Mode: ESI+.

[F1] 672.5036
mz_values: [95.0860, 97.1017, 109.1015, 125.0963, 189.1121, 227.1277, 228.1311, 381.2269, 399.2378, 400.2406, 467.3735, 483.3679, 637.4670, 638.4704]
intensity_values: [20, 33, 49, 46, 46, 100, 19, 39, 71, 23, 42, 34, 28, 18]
ann: ["C7H11+", "C7H13+", "C8H13+", "C8H13O+", "C9H17O4+", "C12H19O4+", null, null, "C21H35O7+", null, "C28H51O5+", "C28H51O6+ (loss of C9H19NO3)", "C37H65O8+ (loss of H2O + NH3)", null]
Ion formula probably C37H70NO9+. Elutes at 6.1 min.

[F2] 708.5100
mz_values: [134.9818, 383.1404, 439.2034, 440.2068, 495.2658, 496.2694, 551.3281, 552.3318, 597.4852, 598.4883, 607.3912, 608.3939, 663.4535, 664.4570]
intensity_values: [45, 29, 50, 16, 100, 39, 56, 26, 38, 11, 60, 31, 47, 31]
Neutral losses: C2H7N to 663.4535. Elutes at 6.1 min.

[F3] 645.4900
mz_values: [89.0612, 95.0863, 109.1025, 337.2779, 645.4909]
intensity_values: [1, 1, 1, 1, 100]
Ion formula C34H70NaO9+; adduct and structure open. This ion alone may not settle the call. Elutes at 6.3 min.

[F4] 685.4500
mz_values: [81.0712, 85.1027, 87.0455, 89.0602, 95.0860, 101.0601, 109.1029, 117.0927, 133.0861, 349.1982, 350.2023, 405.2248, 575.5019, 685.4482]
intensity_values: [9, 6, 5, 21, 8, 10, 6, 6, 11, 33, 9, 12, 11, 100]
Small ions: 133.0861 C6H13O3+, 101.0601 C5H9O2+, 95.0860 C7H11+, 89.0602 C4H9O2+. Elutes at 6.1 min.

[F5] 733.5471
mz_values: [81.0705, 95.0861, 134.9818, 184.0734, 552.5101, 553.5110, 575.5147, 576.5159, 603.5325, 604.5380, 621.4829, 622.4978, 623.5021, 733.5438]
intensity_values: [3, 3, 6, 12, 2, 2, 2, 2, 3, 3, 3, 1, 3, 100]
Small ions: 95.0861 C7H11+, 81.0705 C6H9+. Elutes at 6.3 min.

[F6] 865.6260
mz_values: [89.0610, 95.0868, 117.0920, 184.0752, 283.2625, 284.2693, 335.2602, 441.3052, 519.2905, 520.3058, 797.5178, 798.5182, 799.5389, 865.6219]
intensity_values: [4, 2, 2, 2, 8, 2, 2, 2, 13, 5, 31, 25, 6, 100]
Ion formula C44H90NaO14+; adduct and structure open. This ion alone may not settle the call. Elutes at 6.3 min.

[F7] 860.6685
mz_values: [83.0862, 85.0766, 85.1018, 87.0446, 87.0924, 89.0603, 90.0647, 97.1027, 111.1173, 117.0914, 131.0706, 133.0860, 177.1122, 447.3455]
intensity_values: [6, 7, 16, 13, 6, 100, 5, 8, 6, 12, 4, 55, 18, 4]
ann: ["C6H11+", null, "C6H13+", "C4H7O2+", null, "C4H9O2+", null, null, "C8H15+", "C6H13O2+", "C6H11O3+", "C6H13O3+", "C8H17O4+", null]
Tentatively CCCCCCCCCCCCCCCCCCOCCOCCOCCOCCOCCOCCOCCOCCOCCOCCOCCOCCOCCO or a related isomer (C44H90O14, [M+NH4]+). Class: Organooxygen compounds. Elutes at 6.3 min.
Possible structures for C44H90O14 [M+NH4]+ (probability): CCCCCCCCCCCCCCCCCCOCCOCCOCCOCCOCCOCCOCCOCCOCCOCCOCCOCCOCCO 0.59 | none of these 0.41

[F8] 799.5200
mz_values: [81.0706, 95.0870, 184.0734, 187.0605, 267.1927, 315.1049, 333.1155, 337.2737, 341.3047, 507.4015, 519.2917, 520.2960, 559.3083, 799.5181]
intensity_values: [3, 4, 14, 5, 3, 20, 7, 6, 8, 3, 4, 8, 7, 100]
Small ions: 81.0706 C6H9+. Elutes at 6.2 min.

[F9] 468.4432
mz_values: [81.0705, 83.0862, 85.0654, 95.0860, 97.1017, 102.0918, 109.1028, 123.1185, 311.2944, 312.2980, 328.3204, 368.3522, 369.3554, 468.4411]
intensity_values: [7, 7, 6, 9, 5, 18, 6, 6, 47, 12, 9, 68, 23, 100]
ann: ["C6H9+", "C6H11+", "C5H9O+", "C7H11+", "C7H13+", "C5H12NO+", null, null, "C20H39O2+ (loss of C9H19NO)", null, "C20H42NO2+ (loss of C9H16O)", "C23H46NO2+ (loss of C6H12O)", null, "C29H58NO3+ precursor"]
Tentatively CCCCCCCCCCCCCCCCCC(=O)OCCN1C(C)(C)CC(O)CC1(C)C or a related isomer (C29H57NO3, [M+H]+). Class: Fatty Acyls. Elutes at 6.1 min.
Possible structures for C29H57NO3 [M+H]+ (probability): CCCCCCCCCCCCCCCCCC(=O)OCCN1C(C)(C)CC(O)CC1(C)C 0.59 | none of these 0.41

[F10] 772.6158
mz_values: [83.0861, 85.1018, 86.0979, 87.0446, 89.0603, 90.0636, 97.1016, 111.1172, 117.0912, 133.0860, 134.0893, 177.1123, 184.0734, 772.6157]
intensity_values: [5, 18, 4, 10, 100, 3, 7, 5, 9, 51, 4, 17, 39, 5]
Small ions: 133.0860 C6H13O3+, 117.0912 C6H13O2+, 97.1016 C7H13+, 89.0603 C4H9O2+, 87.0446 C4H7O2+, 85.1018 C6H13+. Elutes at 6.3 min.

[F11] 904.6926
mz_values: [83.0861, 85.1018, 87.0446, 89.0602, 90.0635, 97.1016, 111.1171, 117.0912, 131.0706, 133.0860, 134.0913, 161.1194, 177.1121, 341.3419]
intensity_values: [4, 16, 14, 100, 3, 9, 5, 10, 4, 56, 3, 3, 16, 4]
ann: ["C6H11+", "C6H13+", "C4H7O2+", "C4H9O2+", null, "C7H13+", "C8H15+", "C6H13O2+", null, "C6H13O3+", null, null, "C8H17O4+", null]
Likely formula C46H94O15 ([M+NH4]+, ion C46H98NO15+). Class: Organooxygen compounds. Elutes at 6.2 min.
Possible structures for C46H94O15 [M+NH4]+ (probability): CCCCCCCCCCCCCCCCCCOCCOCCOCCOCCOCCOCCOCCOCCOCCOCCOCCOCCOCCOCCO 0.48 | none of these 0.52

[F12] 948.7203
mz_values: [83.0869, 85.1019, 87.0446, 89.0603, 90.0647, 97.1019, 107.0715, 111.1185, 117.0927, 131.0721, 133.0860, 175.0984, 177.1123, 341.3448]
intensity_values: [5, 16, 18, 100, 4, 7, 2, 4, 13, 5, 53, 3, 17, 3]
ann: [null, "C6H13+", "C4H7O2+", "C4H9O2+", null, "C7H13+", null, null, null, null, "C6H13O3+", null, "C8H17O4+", null]
Likely formula C48H98O16 ([M+NH4]+, ion C48H102NO16+). Elutes at 6.2 min.
Possible structures for C48H98O16 [M+NH4]+ (probability): CCCCCCCCCCCCCCCCCCOCCOCCOCCOCCOCCOCCOCCOCCOCCOCCOCCOCCOCCOCCOCCO 0.48 | none of these 0.52

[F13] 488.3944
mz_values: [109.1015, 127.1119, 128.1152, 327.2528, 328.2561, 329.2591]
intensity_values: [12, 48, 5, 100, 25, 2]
ann: ["C8H13+", "C8H15O+", null, "C19H35O4+ (loss of C8H19NO2)", null, null]
Ion formula probably C27H54NO6+. Elutes at 6.3 min.

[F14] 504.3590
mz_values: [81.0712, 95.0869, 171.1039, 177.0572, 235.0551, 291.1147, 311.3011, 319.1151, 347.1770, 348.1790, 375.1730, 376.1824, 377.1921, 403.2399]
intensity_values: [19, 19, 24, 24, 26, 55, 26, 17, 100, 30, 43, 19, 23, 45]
Ion formula probably C32H46N3O2+. Elutes at 6.1 min.

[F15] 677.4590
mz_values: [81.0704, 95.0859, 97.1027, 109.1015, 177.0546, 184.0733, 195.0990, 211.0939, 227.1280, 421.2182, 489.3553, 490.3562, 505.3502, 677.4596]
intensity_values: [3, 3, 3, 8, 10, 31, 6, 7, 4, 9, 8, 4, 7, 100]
Small ions: 109.1015 C8H13+, 95.0859 C7H11+, 81.0704 C6H9+. Elutes at 6.1 min.

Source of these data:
Source: Zea mays
MS platform: Q-Exactive
Method: Q-Exactive LC-MS/MS
Health: infected
Dataset: 3D-Maize I
Repository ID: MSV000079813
